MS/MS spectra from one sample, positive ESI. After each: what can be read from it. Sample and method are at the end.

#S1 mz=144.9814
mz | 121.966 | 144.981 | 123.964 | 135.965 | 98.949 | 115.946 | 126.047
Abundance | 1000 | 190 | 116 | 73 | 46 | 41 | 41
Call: Likely inorganic or metal-containing ion. tR 526 s.

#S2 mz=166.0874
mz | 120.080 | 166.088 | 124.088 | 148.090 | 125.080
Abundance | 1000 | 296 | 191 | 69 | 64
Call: C9H12NO2+; most likely C9H11NO2 as [M+H]+. No structure assigned. This scan alone may not settle the call. tR 470 s.
Annotated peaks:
- 120.080 = C8H10N+ (CH2O2 lost)
Ranked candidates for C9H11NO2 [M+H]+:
- Phenylalanine, NC(Cc1ccccc1)C(=O)O 0.28
- something else 0.72

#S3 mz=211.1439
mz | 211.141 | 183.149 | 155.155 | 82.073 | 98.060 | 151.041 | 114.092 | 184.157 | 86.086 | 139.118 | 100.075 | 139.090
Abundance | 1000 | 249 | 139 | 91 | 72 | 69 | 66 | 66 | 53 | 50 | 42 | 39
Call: Tentatively Cyclo(proline-leucine), CC(C)CC1NC(=O)C2CCCN2C1=O or a related isomer (C11H18N2O2, [M+H]+). tR 440 s.

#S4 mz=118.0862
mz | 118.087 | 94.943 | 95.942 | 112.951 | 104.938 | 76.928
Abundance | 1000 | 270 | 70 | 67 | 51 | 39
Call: Composition C5H12NO2+; not identified further. This scan alone may not settle the call. tR 463 s.

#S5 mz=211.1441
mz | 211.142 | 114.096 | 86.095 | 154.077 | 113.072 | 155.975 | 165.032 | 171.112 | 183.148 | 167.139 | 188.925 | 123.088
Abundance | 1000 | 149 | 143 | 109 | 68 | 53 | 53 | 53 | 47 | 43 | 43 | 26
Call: Best ion formula, uncertain: C11H19N2O2+. tR 439 s.

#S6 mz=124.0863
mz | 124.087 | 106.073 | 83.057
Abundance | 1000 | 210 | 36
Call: Composition C6H10N3+; not identified further. This scan alone may not settle the call. tR 440 s.

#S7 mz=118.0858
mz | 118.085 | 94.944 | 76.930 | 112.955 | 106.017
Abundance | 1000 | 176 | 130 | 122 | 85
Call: Composition C5H12NO2+; not identified further. This scan alone may not settle the call. tR 471 s.

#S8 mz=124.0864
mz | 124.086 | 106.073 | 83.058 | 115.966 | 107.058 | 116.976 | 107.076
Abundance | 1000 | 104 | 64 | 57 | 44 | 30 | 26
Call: Composition C6H10N3+; not identified further. This scan alone may not settle the call. tR 439 s.

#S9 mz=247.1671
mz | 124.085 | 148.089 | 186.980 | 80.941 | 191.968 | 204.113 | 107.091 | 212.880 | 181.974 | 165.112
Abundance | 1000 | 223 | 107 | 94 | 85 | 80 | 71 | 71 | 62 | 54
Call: Best ion formula, uncertain: C12H19N6+. This scan alone may not settle the call. tR 521 s.
Annotated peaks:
- 165.112 = C8H13N4+ (C4H6N2 lost)
- 124.085 = C6H10N3+

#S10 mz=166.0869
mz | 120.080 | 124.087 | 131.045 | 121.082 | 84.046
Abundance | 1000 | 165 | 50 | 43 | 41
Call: Tentatively Phenylalanine, NC(Cc1ccccc1)C(=O)O or a related isomer (C9H11NO2, [M+H]+). tR 451 s.
Annotated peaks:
- 120.080 = C8H10N+ (CH2O2 lost)
Ranked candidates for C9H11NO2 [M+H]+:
- Phenylalanine, NC(Cc1ccccc1)C(=O)O 0.44
- something else 0.56

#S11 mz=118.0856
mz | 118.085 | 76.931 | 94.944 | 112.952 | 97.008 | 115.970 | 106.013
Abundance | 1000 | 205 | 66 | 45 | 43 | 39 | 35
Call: Best ion formula, uncertain: C5H12NO2+. This scan alone may not settle the call. tR 458 s.

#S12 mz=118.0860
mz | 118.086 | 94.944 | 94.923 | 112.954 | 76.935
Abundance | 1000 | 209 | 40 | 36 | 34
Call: Best ion formula, uncertain: C5H12NO2+. tR 437 s.

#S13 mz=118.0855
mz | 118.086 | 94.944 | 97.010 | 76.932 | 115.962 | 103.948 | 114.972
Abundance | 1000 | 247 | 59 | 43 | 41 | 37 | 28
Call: Best ion formula, uncertain: C5H12NO2+. tR 435 s.

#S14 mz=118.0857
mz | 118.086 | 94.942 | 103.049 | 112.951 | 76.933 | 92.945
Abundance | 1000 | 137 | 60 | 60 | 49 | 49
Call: Best ion formula, uncertain: C5H12NO2+. tR 432 s.

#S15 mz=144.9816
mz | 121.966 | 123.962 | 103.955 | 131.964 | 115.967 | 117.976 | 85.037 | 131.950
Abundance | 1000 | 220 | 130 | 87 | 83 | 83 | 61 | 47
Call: Likely inorganic or metal-containing ion. tR 495 s.

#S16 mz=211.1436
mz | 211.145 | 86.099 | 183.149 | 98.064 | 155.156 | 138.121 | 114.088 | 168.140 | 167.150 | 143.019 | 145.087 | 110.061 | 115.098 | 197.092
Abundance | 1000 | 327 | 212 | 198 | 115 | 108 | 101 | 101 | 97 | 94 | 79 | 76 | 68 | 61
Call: Composition C11H19N2O2+; not identified further. tR 471 s.

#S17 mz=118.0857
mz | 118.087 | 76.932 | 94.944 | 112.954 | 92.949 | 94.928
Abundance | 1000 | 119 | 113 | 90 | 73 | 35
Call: Best ion formula, uncertain: C5H12NO2+. tR 495 s.

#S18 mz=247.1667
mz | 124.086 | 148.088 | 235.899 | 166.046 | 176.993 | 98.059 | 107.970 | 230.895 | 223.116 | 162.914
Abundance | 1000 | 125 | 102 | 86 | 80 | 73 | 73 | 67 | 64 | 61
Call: Best ion formula, uncertain: C12H19N6+. This scan alone may not settle the call. tR 519 s.
Annotated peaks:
- 124.086 = C6H10N3+

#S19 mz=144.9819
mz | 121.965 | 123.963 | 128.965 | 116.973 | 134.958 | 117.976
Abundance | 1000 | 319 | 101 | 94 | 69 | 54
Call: Likely inorganic or metal-containing ion. tR 455 s.

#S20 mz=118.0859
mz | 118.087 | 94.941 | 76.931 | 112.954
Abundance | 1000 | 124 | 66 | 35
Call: Best ion formula, uncertain: C5H12NO2+. This scan alone may not settle the call. tR 500 s.

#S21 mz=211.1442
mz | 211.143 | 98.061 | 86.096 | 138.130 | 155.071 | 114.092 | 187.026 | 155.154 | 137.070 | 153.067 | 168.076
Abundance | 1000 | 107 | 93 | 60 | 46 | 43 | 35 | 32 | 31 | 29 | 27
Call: Tentatively Cyclo(proline-leucine), CC(C)CC1NC(=O)C2CCCN2C1=O or a related isomer (C11H18N2O2, [M+H]+). tR 441 s.
Annotated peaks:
- 211.143 = precursor
- 155.154 = C9H19N2+ (C2O2 lost)
- 137.070 = C7H9N2O+ (C4H10O lost)
- 114.092 = C6H12NO+ (C5H7NO lost)
- 98.061 = C5H8NO+
- 86.096 = C5H12N+
Ranked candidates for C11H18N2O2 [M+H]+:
- Cyclo(proline-leucine), CC(C)CC1NC(=O)C2CCCN2C1=O 0.53
- CCCCC1NC(=O)C2CCCN2C1=O 0.15
- something else 0.32

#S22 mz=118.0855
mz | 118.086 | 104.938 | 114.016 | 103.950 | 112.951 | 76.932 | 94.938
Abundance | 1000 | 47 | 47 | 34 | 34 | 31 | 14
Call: Composition C5H12NO2+; not identified further. This scan alone may not settle the call. tR 455 s.

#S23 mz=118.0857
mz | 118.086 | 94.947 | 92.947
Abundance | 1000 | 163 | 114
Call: Composition C5H12NO2+; not identified further. This scan alone may not settle the call. tR 457 s.

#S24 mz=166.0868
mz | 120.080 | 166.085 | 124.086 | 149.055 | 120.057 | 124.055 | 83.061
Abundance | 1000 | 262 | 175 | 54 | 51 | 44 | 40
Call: [M+H]+ of C9H11NO2, probably Phenylalanine, NC(Cc1ccccc1)C(=O)O. This scan alone may not settle the call. tR 452 s.
Annotated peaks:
- 166.085 = precursor
- 120.080 = C8H10N+ phenylalanine immonium
Ranked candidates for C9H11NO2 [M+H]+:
- Phenylalanine, NC(Cc1ccccc1)C(=O)O 0.80
- something else 0.20

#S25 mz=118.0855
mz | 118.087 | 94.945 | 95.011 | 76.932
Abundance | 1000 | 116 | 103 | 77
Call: Best ion formula, uncertain: C5H12NO2+. tR 461 s.

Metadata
Organism listed for the study: Escherichia coli
Acquired on: maXis 4G
Sample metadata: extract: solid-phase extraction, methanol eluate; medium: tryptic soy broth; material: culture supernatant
Dataset: AMG Bloom Attack
Tags: bacteria, cultures, bloom
